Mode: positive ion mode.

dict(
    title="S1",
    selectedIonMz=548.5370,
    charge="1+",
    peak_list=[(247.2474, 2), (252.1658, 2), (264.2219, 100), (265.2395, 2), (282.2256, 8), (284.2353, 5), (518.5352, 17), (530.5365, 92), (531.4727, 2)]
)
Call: Composition C36H70NO2+; not identified further. A better scan would help confirm this. Much of the strong signal is not assigned to this ion. Elutes at 58.4 min.

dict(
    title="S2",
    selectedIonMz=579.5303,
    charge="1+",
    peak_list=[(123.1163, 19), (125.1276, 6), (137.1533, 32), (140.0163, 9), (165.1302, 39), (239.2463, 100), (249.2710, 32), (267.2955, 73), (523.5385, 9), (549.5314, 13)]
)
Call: Composition C37H71O4+; not identified further. A better scan would help confirm this. Elutes at 57.9 min.

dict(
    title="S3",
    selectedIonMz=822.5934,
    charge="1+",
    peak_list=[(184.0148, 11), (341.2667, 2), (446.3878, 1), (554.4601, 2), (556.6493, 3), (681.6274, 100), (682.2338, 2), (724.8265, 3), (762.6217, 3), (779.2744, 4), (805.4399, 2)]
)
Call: Ion formula probably C47H85NO8P+. A better scan would help confirm this. Elutes at 58.8 min.

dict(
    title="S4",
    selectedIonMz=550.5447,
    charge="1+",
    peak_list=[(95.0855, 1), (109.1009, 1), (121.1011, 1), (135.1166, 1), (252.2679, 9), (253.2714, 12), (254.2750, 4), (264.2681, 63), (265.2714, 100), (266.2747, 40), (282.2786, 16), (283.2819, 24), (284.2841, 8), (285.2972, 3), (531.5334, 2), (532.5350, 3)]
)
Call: Composition C36H70NO2+; not identified further. What was isolated is the M+2 isotope of that ion. Elutes at 58.5 min.

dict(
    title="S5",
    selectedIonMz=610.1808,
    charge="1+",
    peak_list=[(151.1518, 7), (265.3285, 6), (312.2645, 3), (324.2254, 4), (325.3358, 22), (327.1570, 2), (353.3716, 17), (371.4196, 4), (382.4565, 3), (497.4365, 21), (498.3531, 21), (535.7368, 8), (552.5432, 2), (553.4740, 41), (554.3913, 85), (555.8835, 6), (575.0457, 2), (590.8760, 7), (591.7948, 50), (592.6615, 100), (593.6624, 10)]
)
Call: Likely siloxane background ion. A better scan would help confirm this. (p = 0.93). Elutes at 58.4 min.

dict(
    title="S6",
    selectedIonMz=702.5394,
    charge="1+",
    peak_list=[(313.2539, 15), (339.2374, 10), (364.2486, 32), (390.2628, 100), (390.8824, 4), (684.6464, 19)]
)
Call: Ion formula probably C39H77NO7P+. A better scan would help confirm this. Elutes at 57.2 min.

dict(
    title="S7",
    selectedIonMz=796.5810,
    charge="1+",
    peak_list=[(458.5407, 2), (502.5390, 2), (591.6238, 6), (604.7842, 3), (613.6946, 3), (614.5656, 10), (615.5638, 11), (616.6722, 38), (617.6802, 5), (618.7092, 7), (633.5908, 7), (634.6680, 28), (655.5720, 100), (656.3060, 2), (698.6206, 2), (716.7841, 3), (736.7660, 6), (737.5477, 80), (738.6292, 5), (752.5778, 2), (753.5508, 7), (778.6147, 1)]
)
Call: Ion formula probably C45H83NO8P+. Elutes at 58.9 min.

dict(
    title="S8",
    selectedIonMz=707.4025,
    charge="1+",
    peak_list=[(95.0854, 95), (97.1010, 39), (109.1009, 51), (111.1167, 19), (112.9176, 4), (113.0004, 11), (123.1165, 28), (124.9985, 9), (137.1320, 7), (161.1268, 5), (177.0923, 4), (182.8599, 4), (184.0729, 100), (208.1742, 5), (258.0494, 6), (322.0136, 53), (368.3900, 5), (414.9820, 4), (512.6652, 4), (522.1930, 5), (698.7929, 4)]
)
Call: Fragments with one fitting formula: 137.1320 C10H17+, 123.1165 C9H15+, 111.1167 C8H15+, 109.1009 C8H13+, 97.1010 C7H13+, 95.0854 C7H11+. Elutes at 58.0 min.

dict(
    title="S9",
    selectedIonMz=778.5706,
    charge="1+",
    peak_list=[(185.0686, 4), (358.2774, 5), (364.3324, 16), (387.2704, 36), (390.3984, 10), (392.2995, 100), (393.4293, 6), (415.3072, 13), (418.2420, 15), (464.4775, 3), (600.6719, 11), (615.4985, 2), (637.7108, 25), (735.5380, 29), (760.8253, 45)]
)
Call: Composition C45H81NO7P+; not identified further. A better scan would help confirm this. Elutes at 58.1 min.

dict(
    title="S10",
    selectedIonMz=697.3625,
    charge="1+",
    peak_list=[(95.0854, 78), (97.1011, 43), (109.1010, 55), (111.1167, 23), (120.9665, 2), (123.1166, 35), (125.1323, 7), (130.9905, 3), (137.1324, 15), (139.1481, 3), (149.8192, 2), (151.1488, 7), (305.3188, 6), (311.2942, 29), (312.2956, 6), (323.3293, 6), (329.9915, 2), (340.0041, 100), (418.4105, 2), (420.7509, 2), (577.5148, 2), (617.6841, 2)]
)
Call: Fragments with one fitting formula: 137.1324 C10H17+, 125.1323 C9H17+, 123.1166 C9H15+, 111.1167 C8H15+, 109.1010 C8H13+, 97.1011 C7H13+, 95.0854 C7H11+. Elutes at 58.9 min.

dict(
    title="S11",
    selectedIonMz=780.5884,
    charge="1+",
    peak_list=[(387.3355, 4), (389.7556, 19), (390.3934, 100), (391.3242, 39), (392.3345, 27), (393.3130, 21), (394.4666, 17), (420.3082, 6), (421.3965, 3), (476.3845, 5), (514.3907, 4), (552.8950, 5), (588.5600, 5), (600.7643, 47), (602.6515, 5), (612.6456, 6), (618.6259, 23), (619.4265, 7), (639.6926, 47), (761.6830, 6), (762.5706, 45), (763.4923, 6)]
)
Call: Ion formula probably C45H83NO7P+. Much of the strong signal is not assigned to this ion. Elutes at 58.6 min.

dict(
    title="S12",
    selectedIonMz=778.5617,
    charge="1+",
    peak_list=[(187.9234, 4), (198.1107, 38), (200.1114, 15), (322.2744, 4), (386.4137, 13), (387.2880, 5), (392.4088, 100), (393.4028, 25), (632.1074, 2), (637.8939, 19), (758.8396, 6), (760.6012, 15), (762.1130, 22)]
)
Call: Ion formula probably C45H79NO7P+. What was isolated is the M+2 isotope of that ion. Elutes at 57.1 min.

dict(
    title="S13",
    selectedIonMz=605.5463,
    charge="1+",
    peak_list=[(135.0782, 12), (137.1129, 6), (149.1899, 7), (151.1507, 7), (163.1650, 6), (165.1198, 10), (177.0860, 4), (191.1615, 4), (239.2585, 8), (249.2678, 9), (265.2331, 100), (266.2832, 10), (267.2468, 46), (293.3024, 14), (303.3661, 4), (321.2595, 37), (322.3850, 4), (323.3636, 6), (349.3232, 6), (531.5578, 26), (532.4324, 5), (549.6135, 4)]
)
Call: Composition C39H73O4+; not identified further. A better scan would help confirm this. Elutes at 58.2 min.

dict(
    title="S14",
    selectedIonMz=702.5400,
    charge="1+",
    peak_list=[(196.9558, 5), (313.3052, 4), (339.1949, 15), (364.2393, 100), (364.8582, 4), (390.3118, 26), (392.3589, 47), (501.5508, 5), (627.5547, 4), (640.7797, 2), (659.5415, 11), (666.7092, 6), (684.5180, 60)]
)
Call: Likely formula C39H76NO7P ([M+H]+, ion C39H77NO7P+). Class: Glycerophospholipids. A better scan would help confirm this. (p = 0.92). Elutes at 58.2 min.
Peak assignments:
- 339.1949: C22H27O3+
- 390.3118: C21H45NO3P+

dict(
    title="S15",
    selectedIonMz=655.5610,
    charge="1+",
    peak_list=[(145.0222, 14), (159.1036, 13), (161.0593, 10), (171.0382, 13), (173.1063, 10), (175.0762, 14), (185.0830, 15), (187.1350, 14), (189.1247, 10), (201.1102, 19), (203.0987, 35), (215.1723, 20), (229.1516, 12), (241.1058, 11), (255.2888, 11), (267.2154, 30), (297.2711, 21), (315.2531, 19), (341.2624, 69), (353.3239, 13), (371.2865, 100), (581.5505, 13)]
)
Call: Composition C43H75O4+; not identified further. A better scan would help confirm this. Much of the strong signal is not assigned to this ion. Elutes at 58.0 min.

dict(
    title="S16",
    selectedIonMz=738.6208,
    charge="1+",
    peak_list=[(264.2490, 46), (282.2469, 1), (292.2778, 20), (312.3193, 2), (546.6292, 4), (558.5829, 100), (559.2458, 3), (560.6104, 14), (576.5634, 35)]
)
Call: Composition C44H84NO7+; not identified further. A better scan would help confirm this. Elutes at 58.4 min.

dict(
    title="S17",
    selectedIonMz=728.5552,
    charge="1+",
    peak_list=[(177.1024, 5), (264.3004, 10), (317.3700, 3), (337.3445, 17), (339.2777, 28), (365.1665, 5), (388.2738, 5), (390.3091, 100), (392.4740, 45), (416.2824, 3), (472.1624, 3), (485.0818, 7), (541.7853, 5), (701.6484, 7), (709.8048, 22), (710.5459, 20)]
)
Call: Ion formula probably C41H79NO7P+. A better scan would help confirm this. Elutes at 58.7 min.

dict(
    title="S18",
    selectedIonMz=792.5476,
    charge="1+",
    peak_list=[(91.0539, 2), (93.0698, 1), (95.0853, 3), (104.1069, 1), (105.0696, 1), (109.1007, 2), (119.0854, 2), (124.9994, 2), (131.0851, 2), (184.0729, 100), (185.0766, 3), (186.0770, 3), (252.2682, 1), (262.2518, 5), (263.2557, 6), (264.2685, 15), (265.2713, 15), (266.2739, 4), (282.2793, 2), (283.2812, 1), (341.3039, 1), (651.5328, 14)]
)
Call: Ion formula probably C45H79NO8P+. (p = 0.52). Elutes at 58.7 min.
Peak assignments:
- 184.0729: C5H15NO4P+
- 262.2518: C18H32N+
- 264.2685: C18H34N+
- 651.5328: C43H71O4+

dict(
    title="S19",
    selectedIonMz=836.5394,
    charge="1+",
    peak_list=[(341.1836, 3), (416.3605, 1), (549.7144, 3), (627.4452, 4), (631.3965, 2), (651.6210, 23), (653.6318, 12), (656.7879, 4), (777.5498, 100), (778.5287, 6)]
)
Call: Ion formula probably C46H79NO10P+. A better scan would help confirm this. Elutes at 57.9 min.

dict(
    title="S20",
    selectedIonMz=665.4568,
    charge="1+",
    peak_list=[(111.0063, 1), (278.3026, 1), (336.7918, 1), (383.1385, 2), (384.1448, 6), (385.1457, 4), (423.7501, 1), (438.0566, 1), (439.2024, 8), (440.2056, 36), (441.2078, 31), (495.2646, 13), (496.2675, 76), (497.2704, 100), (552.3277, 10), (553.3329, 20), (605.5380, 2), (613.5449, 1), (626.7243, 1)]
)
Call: Ion formula probably C42H64O4P+. What was isolated is the M+2 isotope of that ion. Elutes at 58.3 min.

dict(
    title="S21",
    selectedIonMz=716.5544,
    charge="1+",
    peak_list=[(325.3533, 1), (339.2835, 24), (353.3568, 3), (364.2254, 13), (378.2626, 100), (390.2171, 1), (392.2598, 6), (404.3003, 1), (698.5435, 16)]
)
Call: Ion formula probably C40H79NO7P+. (p = 0.72). Elutes at 58.6 min.
Peak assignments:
- 378.2626: C22H36NO4+
- 698.5435: C40H77NO6P+

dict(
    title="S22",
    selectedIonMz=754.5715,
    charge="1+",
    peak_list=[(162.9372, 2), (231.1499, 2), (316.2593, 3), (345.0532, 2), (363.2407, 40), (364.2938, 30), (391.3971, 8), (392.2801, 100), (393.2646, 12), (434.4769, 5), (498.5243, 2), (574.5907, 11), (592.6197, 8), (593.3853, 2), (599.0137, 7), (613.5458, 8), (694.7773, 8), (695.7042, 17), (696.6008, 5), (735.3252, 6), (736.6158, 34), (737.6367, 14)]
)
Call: Likely the lipid PE O-38:4 (C43H80NO7P, [M+H]+). (p = 0.74). Elutes at 58.9 min.
Peak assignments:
- 363.2407: C21H33NO4+•
- 392.2801: C23H38NO4+
- 574.5907: C39H76NO+

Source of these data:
Sample origin: Mus musculus
Acquired on: LTQ Orbitrap Velos
Study design: Lipidomics of C57BL/6J mouse cortex after infection with wild-type West Nile virus, an E218A mutant, or mock inoculation with PBS. Samples were collected at 1, 2, 4 and 6 days after infection with 5 mice per group.
Preparation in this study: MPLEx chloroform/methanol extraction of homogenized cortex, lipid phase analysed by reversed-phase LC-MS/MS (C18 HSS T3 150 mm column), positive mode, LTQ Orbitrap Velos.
Extract: MPLEx chloroform/methanol, lipid phase
Treatment: mock (PBS)
Method: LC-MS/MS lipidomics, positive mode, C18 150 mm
Strain: C57BL/6J
Material: brain cortex
Time: 2 days
Title: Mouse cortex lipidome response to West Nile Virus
